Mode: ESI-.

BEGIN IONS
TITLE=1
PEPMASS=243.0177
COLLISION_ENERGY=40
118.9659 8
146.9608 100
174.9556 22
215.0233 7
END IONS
Likely inorganic or metal-containing ion. The spectrum may be mixed. RT 5.2 min.

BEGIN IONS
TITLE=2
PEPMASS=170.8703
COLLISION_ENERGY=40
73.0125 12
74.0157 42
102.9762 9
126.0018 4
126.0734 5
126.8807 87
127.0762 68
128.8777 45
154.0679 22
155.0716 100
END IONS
Mass differences fit CO2 to 126.8807. Formula: undetermined. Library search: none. The spectrum may be mixed. RT 5.2 min.

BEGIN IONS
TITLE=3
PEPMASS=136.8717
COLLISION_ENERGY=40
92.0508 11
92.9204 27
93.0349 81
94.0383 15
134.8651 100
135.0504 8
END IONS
Likely inorganic or metal-containing ion. The spectrum may be mixed. RT 5.2 min.

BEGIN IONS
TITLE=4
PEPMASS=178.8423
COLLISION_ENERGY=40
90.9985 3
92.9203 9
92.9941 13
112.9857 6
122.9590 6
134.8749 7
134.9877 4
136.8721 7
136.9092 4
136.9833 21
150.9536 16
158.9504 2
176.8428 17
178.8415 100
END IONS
Likely inorganic or metal-containing ion. The spectrum may be mixed. RT 5.3 min.

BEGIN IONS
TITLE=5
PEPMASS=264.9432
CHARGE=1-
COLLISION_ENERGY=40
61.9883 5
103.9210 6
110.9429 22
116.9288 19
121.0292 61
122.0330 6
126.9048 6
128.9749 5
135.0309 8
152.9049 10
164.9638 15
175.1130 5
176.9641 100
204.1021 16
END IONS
Likely inorganic or metal-containing ion. RT 5.3 min.

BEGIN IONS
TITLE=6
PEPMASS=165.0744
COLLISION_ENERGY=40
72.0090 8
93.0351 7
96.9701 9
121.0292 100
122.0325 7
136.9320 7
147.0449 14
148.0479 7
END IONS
Likely formula C9H11NO2 ([M-H]-, ion C9H10NO2-). What was isolated is the M+1 isotope of that ion. The spectrum may be mixed. RT 5.3 min.

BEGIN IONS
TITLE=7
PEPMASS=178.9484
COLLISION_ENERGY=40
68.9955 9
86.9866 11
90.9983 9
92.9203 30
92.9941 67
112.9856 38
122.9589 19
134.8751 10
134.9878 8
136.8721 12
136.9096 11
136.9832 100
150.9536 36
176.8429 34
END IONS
Likely inorganic or metal-containing ion. The spectrum may be mixed. RT 5.3 min.

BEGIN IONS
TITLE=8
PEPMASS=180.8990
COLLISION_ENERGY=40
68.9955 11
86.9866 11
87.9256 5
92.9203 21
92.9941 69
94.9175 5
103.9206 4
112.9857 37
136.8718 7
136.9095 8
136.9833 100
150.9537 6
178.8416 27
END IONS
Likely inorganic or metal-containing ion. The spectrum may be mixed. RT 5.3 min.

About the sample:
Species: Caenorhabditis elegans
Method: negative mode
Fraction: 4-4.5 min
Treatment: heat shock
Run details: fractionation: fraction 4-4.5 min
Study: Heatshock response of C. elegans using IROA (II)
